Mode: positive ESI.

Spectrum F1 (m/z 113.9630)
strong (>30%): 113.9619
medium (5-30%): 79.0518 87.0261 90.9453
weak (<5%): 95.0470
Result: Likely inorganic or metal-containing ion. A better scan would help confirm this. Estimated probability 0.74. RT 4.1 min.

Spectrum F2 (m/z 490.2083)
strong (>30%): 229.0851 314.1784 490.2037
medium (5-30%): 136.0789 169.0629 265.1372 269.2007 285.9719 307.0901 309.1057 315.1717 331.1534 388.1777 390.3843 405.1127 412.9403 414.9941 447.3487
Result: Best ion formula, uncertain: C25H32NO9+. A better scan would help confirm this. Much of the strong signal is not assigned to this ion. RT 4.2 min.

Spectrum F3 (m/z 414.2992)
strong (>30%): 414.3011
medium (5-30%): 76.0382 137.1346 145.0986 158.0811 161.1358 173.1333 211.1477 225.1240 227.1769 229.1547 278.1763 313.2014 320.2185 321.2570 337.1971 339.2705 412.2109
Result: Composition C26H40NO3+; not identified further. A better scan would help confirm this. RT 4.0 min.

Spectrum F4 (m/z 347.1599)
strong (>30%): 215.1165 [C13H15N2O+] 347.1595 [C18H23N2O5+ precursor]
medium (5-30%): 129.0678 146.0961 [C10H12N+] 161.0158 166.0925 184.0812 187.1237 201.0950 214.8439 216.1167 247.1550 260.9542 269.1230 270.1367 301.1519 315.1318 [C17H19N2O4+ (loss of CH4O)] 329.1510
Result: Ion C18H23N2O5+, likely [M+H]+ of C18H22N2O5; structure open. Estimated probability 0.78. RT 3.5 min.

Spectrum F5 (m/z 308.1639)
strong (>30%): 141.0694 [C11H9+]
medium (5-30%): 142.0727 308.1668 [C20H22NO2+ precursor]
weak (<5%): 203.0863 249.1085
Result: Best ion formula, uncertain: C20H22NO2+. A better scan would help confirm this. Estimated probability 0.81. RT 3.5 min.

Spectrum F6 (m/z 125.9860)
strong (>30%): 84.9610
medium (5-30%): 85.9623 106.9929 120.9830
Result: Likely inorganic or metal-containing ion. Estimated probability 0.65. RT 4.0 min.

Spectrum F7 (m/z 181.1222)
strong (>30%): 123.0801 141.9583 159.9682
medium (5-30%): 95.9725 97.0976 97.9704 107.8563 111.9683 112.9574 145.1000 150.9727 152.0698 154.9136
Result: Best ion formula, uncertain: C11H17O2+. A better scan would help confirm this. Much of the strong signal is not assigned to this ion. RT 3.6 min.

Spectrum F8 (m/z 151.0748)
strong (>30%): 107.0855 [C8H11+ (loss of CO2)] 151.0751 [C9H11O2+ precursor]
medium (5-30%): 91.0539 [C7H7+ (loss of C2H4O2)] 108.0885 110.9767 133.0719
weak (<5%): 92.0636 92.8986 116.9952 131.9330 134.9400 139.9802 146.0309 149.0648
Result: Ion C9H11O2+, likely [M+H]+ of C9H10O2; structure open. A better scan would help confirm this. Estimated probability 0.87. RT 4.1 min.
Possible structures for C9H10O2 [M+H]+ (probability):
Hydrocinnamic acid, O=C(O)CCc1ccccc1 (35%)
3,5-dimethylbenzoic acid, Cc1cc(C)cc(C(=O)O)c1 (5%)
none of these (60%)

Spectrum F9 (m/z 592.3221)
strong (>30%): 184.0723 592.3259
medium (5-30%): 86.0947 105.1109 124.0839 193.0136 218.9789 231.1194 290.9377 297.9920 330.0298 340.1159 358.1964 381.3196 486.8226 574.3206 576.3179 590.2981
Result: Composition C28H51NO10P+; not identified further. A better scan would help confirm this. RT 4.2 min.

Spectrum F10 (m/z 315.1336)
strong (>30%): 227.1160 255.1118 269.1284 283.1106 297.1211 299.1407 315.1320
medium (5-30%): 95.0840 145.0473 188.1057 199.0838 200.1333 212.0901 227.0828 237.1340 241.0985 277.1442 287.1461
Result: Ion C17H19N2O4+, likely [M+H]+ of C17H18N2O4; structure open. RT 4.2 min.

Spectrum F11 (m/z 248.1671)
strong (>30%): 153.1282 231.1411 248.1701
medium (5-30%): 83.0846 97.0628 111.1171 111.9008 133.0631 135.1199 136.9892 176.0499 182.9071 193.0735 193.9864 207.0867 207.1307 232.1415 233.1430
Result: Best ion formula, uncertain: C12H26NO2S+. A better scan would help confirm this. RT 4.0 min.

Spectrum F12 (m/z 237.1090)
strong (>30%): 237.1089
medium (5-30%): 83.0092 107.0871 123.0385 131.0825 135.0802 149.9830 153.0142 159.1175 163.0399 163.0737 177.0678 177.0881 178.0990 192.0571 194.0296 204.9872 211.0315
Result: Best ion formula, uncertain: C11H18NaO4+. A better scan would help confirm this. RT 3.5 min.

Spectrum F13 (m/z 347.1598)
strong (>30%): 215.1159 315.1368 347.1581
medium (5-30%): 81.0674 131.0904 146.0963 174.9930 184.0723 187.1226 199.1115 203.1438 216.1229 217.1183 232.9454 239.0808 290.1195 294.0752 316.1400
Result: Best ion formula, uncertain: C18H23N2O5+. A better scan would help confirm this. RT 3.9 min.

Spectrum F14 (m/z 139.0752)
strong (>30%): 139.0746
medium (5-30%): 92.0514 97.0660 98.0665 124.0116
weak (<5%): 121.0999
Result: Ion C8H11O2+, likely [M+H]+ of C8H10O2; structure open. RT 3.5 min.

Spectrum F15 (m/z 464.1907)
strong (>30%): 203.0695 [C12H11O3+] 288.1591 [C17H22NO3+]
medium (5-30%): 204.0731 289.1604
weak (<5%): 137.0561 138.0628 160.0524 290.1736 464.1852 [C23H30NO9+ precursor]
Result: Best ion formula, uncertain: C23H30NO9+. A better scan would help confirm this. Estimated probability 0.85. RT 3.7 min.

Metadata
Species: Homo sapiens
MS platform: maXis 4G
Preparation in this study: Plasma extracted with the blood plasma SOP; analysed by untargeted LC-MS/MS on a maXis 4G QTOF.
Material: blood plasma
Clinical group: liver cirrhosis
Dataset: Nobel twin study blood plasma
Accession: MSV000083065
